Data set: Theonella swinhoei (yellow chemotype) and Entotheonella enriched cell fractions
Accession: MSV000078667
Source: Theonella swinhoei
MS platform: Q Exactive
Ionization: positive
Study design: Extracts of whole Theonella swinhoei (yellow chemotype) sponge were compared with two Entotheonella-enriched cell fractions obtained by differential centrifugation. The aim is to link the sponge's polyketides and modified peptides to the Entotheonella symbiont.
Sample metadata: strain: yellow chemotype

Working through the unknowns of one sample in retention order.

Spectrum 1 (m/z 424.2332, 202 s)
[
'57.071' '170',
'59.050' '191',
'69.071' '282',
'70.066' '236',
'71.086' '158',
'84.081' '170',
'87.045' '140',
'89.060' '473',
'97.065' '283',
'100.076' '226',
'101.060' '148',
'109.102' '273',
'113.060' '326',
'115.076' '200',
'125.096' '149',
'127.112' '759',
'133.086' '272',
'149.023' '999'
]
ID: Tentative composition C22H34NO7+.

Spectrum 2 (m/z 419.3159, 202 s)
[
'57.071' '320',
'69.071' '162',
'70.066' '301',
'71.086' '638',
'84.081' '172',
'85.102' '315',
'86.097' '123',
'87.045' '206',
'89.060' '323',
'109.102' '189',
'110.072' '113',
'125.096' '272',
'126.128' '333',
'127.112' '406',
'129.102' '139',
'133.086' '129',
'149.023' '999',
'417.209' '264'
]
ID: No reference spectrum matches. No formula scored well. Fragments with one fitting formula: 126.128 C8H16N+, 89.060 C4H9O2+, 87.045 C4H7O2+, 85.102 C6H13+, 84.081 C5H10N+, 71.086 C5H11+, 70.066 C4H8N+, 57.071 C4H9+. Commonly read as 89.060 (polyethylene glycol unit), 84.081 (lysine or pipecolate immonium), 70.066 (proline immonium), though other structures fit.

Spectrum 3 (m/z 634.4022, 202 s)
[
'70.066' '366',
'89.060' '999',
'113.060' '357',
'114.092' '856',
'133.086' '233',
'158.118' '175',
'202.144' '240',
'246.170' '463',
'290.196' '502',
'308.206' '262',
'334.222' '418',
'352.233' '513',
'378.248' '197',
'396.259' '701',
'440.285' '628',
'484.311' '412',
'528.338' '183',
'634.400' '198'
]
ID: Tentative composition C28H60NO14+.

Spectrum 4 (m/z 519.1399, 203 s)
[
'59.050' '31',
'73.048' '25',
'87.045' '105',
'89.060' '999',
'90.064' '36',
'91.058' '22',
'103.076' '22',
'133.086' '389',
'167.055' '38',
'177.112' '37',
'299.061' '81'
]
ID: Reads as siloxane background ion.

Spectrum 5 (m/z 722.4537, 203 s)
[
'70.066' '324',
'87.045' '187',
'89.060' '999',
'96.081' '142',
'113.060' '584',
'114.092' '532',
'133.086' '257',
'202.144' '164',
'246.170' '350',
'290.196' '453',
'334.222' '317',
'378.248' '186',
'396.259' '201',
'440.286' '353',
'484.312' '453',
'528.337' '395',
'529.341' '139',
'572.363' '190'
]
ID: Tentative composition C32H68NO16+.
Candidates for C32H67NO16 [M+H]+, with the chance of each: 0.11 OCCOCCOCCOCCOCCOCCOCCOCCNCCOCCOCCOCCOCCOCCOCCOCCO; 0.03 OCCOCCOCCOCCOCCOCCN(CCOCCOCCOCCOCCO)CCOCCOCCOCCOCCO (in silico); 0.86 something else

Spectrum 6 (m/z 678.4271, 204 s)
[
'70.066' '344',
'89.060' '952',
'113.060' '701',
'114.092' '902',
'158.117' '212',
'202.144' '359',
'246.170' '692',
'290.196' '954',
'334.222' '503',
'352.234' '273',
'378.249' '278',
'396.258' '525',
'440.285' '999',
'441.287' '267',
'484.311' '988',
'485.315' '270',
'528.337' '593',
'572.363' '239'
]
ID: Tentative composition C30H64NO15+.
Candidates for C30H63NO15 [M+H]+, with the chance of each: 0.09 OCCOCCOCCOCCOCCN(CCOCCOCCOCCOCCO)CCOCCOCCOCCOCCO (in silico); 0.04 OCCOCCOCCOCCOCCOCCOCCNCCOCCOCCOCCOCCOCCOCCOCCO; 0.87 something else

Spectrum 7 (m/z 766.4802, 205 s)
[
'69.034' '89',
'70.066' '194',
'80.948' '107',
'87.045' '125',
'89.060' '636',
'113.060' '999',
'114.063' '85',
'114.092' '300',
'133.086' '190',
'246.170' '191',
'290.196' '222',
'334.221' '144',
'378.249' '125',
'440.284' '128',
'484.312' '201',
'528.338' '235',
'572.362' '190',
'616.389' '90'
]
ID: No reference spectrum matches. No formula scored well. Fragments with one fitting formula: 89.060 C4H9O2+, 87.045 C4H7O2+, 70.066 C4H8N+. Commonly read as 89.060 (polyethylene glycol unit), 70.066 (proline immonium), though other structures fit.

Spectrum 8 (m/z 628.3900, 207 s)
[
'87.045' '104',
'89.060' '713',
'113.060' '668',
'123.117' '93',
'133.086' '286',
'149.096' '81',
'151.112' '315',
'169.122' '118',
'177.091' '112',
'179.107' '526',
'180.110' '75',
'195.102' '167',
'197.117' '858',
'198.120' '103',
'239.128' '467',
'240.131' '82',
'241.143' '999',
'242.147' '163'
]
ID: Tentative composition C29H58NO13+.

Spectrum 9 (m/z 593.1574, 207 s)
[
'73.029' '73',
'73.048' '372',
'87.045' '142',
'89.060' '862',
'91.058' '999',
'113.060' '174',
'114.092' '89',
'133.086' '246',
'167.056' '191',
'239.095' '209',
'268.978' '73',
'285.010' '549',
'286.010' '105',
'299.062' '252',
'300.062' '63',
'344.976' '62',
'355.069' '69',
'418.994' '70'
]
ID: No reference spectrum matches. No formula scored well. Fragments with one fitting formula: 89.060 C4H9O2+, 87.045 C4H7O2+, 73.029 C3H5O2+. Commonly read as 89.060 (polyethylene glycol unit), though other structures fit.

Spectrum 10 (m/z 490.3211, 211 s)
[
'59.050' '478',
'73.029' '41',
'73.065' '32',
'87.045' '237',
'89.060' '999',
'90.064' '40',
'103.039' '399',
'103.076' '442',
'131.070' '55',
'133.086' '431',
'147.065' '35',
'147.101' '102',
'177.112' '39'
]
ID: [M+NH4]+ of C21H44O11, probably COCCOCCOCCOCCOCCOCCOCCOCCOCCOCCO. Likely class: Organooxygen compounds.
Candidates for C21H44O11 [M+NH4]+, with the chance of each: 0.71 COCCOCCOCCOCCOCCOCCOCCOCCOCCOCCO; 0.29 something else

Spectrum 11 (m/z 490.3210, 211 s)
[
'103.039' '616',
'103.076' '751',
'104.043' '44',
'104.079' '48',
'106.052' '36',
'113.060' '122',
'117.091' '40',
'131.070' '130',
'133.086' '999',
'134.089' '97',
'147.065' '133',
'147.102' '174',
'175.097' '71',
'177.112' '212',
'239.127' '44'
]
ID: Tentative composition C21H48NO11+. This ion alone may not settle the call.

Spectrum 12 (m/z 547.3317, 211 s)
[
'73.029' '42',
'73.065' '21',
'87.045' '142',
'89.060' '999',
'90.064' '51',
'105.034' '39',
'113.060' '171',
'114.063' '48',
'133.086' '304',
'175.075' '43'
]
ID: [M+H]+ of C24H50O13, probably dodecaethylene glycol, OCCOCCOCCOCCOCCOCCOCCOCCOCCOCCOCCOCCO. Likely class: Organooxygen compounds. This scan alone may not settle the call.
Candidates for C24H50O13 [M+H]+, with the chance of each: 0.74 dodecaethylene glycol, OCCOCCOCCOCCOCCOCCOCCOCCOCCOCCOCCOCCO; 0.26 something else

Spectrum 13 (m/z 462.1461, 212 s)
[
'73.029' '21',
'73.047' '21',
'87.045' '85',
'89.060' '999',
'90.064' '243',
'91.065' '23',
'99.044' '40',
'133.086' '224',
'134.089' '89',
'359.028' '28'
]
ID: Reads as siloxane background ion. This scan alone may not settle the call.

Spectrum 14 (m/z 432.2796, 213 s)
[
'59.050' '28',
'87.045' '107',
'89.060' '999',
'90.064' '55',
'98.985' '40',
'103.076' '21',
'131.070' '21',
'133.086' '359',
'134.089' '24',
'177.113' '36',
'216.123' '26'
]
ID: [M+NH4]+ of C18H38O10; probably Nonaethylene glycol, OCCOCCOCCOCCOCCOCCOCCOCCOCCO or a near isomer. Likely class: Organooxygen compounds.
Candidates for C18H38O10 [M+NH4]+, with the chance of each: 0.43 Nonaethylene glycol, OCCOCCOCCOCCOCCOCCOCCOCCOCCO; 0.57 something else

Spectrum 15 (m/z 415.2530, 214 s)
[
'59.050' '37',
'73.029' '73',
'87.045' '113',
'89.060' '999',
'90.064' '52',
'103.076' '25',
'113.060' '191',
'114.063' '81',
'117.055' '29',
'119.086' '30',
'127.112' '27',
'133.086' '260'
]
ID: Tentative composition C18H39O10+.
Candidates for C18H38O10 [M+H]+, with the chance of each: 0.27 Nonaethylene glycol, OCCOCCOCCOCCOCCOCCOCCOCCOCCO; 0.73 something else
